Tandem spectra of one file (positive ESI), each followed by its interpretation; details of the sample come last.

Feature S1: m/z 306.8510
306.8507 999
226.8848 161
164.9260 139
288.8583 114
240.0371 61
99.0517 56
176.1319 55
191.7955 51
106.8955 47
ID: Likely inorganic or metal-containing ion. A better scan would help confirm this. Confidence 0.78. RT 1.6 min.

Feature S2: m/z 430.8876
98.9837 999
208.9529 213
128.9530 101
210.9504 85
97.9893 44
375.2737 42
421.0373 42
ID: Likely inorganic or metal-containing ion. Confidence 0.80. RT 2.5 min.

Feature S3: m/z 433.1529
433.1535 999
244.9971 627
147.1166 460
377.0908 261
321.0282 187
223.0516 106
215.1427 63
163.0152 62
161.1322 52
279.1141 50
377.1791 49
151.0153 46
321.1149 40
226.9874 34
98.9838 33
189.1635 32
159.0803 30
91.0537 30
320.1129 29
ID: Mass differences fit C4H8 to 377.0908. By mass alone: 161.1322 C12H17+, 147.1166 C11H15+. RT 3.1 min.

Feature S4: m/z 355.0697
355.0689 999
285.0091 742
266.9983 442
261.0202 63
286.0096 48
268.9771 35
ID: Likely siloxane background ion. Confidence 0.95. RT 3.7 min.

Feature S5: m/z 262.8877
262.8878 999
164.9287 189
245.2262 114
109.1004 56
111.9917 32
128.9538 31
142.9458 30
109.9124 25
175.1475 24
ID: Likely inorganic or metal-containing ion. Confidence 0.80. RT 1.5 min.

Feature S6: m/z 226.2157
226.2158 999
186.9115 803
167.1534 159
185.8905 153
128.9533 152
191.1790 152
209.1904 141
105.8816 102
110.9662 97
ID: Mass differences fit NH3 to 209.1904, H2O + NH3 to 191.1790. Tentative composition C14H28NO+. The call may need more than this one scan. RT 1.3 min.

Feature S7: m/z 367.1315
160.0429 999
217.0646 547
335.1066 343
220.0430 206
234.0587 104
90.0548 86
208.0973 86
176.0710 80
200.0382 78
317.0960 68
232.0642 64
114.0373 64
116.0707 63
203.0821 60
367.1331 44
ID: Mass differences fit CH4O to 335.1066. Main product ions: 335.1066 C16H19N2O4S+, 234.0587 C12H12NO2S+, 220.0430 C11H10NO2S+, 160.0429 C6H10NO2S+. Likely COC(=O)C(NC(=O)Cc1ccccc1)C1NC(C(=O)O)C(C)(C)S1 (C17H22N2O5S, [M+H]+). Confidence 0.72. RT 2.8 min.
Chance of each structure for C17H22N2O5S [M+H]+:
72% COC(=O)C(NC(=O)Cc1ccccc1)C1NC(C(=O)O)C(C)(C)S1
28% not listed

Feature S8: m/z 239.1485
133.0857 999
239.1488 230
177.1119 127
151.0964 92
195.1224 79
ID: Fragments: 195.1224 C8H19O5+, 177.1119 C8H17O4+, 151.0964 C6H15O4+, 133.0857 C6H13O3+. Tentatively pentaethylene glycol, OCCOCCOCCOCCOCCO (C10H22O6, [M+H]+). Class: Organooxygen compounds. Confidence 0.68. RT 3.0 min.
Chance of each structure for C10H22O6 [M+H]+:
68% pentaethylene glycol, OCCOCCOCCOCCOCCO
32% not listed

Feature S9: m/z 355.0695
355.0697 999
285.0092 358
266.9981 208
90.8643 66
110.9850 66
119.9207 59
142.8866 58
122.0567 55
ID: Likely siloxane background ion. A better scan would help confirm this. Confidence 0.93. RT 2.3 min.

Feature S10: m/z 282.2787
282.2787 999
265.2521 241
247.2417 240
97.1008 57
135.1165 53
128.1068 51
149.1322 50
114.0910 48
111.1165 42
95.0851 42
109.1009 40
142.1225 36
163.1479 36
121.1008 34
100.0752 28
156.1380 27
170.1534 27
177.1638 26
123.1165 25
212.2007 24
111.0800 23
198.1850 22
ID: Mass differences fit NH3 to 265.2521, H2O + NH3 to 247.2417. Main product ions: 265.2521 C18H33O+, 247.2417 C18H31+, 149.1322 C11H17+, 135.1165 C10H15+, 128.1068 C7H14NO+, 97.1008 C7H13+. Tentatively the lipid FA 18:1 amide (C18H35NO, [M+H]+). Confidence 0.61. RT 3.3 min.

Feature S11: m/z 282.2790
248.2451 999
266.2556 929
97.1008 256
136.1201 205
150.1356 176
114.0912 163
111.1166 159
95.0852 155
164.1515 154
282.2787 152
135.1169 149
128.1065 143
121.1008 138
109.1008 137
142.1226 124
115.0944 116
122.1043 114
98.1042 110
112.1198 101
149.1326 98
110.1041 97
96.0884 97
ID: The ion is C18H36NO+. Some main peaks are unassigned, so the spectrum may be mixed. RT 1.1 min.

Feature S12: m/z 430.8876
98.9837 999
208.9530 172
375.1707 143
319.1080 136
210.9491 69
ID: Likely inorganic or metal-containing ion. A better scan would help confirm this. Confidence 0.78. RT 3.8 min.

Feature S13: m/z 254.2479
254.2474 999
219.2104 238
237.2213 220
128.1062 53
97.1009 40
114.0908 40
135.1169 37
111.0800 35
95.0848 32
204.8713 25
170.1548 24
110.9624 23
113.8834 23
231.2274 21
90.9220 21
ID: Mass differences fit NH3 to 237.2213, H2O + NH3 to 219.2104. Fragment formulas: 237.2213 C16H29O+, 219.2104 C16H27+, 128.1062 C7H14NO+. C16H32NO+; most likely C16H31NO as [M+H]+. No structure assigned. Class: Fatty Acyls. Confidence 0.83. RT 2.0 min.

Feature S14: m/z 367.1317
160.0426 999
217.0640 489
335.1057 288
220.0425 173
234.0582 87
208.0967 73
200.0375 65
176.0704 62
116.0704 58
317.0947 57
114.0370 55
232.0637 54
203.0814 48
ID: Mass differences fit CH4O to 335.1057. Fragments: 335.1057 C16H19N2O4S+, 160.0426 C6H10NO2S+. Likely COC(=O)C(NC(=O)Cc1ccccc1)C1NC(C(=O)O)C(C)(C)S1 (C17H22N2O5S, [M+H]+). Confidence 0.72. RT 3.9 min.
Chance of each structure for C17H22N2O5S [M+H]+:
72% COC(=O)C(NC(=O)Cc1ccccc1)C1NC(C(=O)O)C(C)(C)S1
28% not listed

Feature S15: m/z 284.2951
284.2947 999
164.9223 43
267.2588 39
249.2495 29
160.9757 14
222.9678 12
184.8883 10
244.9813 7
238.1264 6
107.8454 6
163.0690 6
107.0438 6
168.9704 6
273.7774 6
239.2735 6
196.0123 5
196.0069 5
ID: Mass differences fit CH3NO to 239.2735. Tentative composition C18H38NO+. A better scan would help confirm this. RT 2.2 min.

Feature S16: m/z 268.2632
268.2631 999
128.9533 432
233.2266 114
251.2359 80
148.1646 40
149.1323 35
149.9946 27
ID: Mass differences fit NH3 to 251.2359, H2O + NH3 to 233.2266. Fragment formulas: 251.2359 C17H31O+, 233.2266 C17H29+. Tentative composition C17H34NO+. RT 2.0 min.

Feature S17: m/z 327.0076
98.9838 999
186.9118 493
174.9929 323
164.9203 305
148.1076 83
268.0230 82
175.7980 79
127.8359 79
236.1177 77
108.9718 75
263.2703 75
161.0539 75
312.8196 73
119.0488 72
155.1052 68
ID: Tentative composition C9H19Cl3O4P+. RT 1.7 min.

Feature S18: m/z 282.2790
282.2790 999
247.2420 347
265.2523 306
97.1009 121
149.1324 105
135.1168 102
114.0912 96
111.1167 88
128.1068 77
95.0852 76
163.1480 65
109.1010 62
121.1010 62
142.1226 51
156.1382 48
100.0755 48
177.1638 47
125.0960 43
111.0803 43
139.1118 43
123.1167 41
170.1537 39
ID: Mass differences fit NH3 to 265.2523, H2O + NH3 to 247.2420. Main product ions: 265.2523 C18H33O+, 247.2420 C18H31+, 97.1009 C7H13+. Tentatively the lipid FA 18:1 amide (C18H35NO, [M+H]+). Confidence 0.61. RT 2.0 min.

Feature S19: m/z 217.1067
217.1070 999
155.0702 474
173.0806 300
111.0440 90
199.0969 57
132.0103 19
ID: Mass differences fit H2O to 199.0969. Tentative composition C10H17O5+. The call may need more than this one scan. Confidence 0.70. RT 2.4 min.
Chance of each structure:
9% bis(2-hydroxyethyl) hexanedioate, O=C(CCCCC(=O)OCCO)OCCO as [M+H-H2O]+
9% Lactone G (AA-DEG), O=C1CCCCC(=O)OCCOCCO1 as [M+H]+
6% 6-[2-(2-hydroxyethoxy)ethoxy]-6-oxohexanoic acid, O=C(O)CCCCC(=O)OCCOCCO as [M+H-H2O]+
76% not listed

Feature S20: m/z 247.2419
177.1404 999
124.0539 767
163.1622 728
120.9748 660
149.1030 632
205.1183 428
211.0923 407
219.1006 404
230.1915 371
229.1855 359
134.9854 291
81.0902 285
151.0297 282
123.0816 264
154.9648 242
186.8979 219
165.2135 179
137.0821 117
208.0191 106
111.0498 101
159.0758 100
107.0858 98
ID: By mass alone: 107.0858 C8H11+. RT 1.6 min.

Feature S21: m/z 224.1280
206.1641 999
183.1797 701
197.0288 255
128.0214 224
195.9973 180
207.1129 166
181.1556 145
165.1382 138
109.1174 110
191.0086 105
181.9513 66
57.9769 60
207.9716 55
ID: Tentative composition C12H18NO3+. A better scan would help confirm this. Some main peaks are unassigned, so the spectrum may be mixed. RT 1.8 min.

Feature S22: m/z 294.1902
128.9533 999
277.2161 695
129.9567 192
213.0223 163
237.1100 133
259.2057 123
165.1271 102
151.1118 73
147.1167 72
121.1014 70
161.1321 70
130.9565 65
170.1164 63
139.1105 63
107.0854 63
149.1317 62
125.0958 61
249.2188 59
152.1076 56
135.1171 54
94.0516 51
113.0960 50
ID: Tentative composition C13H28NO6+. A better scan would help confirm this. Some main peaks are unassigned, so the spectrum may be mixed. RT 3.4 min.

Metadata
Species: Homo sapiens
Instrument: LTQ Orbitrap Velos
Method: lipidomics, positive mode
Treatment: MERS-CoV delta4b mutant infection
Time: 3 hours
Material: Calu-3 2B4 cells
Data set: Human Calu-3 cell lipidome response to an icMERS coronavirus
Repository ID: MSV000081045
